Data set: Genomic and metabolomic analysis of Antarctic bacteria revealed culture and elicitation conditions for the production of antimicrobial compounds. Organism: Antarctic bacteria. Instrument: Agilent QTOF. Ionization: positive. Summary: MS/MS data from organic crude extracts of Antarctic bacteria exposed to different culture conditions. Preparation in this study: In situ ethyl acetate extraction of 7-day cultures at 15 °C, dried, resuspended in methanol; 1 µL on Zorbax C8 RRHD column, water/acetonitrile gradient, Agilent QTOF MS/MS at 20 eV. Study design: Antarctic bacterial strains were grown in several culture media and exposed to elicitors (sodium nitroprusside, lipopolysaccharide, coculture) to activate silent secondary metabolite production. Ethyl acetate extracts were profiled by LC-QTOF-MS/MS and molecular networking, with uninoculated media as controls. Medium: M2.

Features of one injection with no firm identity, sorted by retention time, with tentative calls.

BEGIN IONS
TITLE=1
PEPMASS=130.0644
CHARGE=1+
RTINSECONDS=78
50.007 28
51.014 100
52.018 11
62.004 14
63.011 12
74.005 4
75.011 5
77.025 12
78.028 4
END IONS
Ion formula probably C9H8N+. Some main peaks are unassigned, so the spectrum may be mixed.

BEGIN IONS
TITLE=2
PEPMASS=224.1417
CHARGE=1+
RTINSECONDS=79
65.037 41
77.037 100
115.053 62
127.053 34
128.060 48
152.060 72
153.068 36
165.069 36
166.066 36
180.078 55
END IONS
Tentative formulas, best first: C16H18N+ (score 0.85, explains 61%). The first would be C16H17N as [M+H]+. Under C16H18N+: assigned ions: 180.078 C13H10N+, 166.066 C12H8N+, 165.069 C13H9+, 153.068 C12H9+, 127.053 C10H7+, 115.053 C9H7+, 77.037 C6H5+, 65.037 C5H5+. Precursor loses C3H9N to 165.069.

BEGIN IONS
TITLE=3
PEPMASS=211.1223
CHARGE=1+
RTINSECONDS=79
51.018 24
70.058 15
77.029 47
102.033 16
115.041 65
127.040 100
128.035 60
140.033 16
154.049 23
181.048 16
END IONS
The ion is C14H15N2+. A better scan would help confirm this. Some main peaks are unassigned, so the spectrum may be mixed.
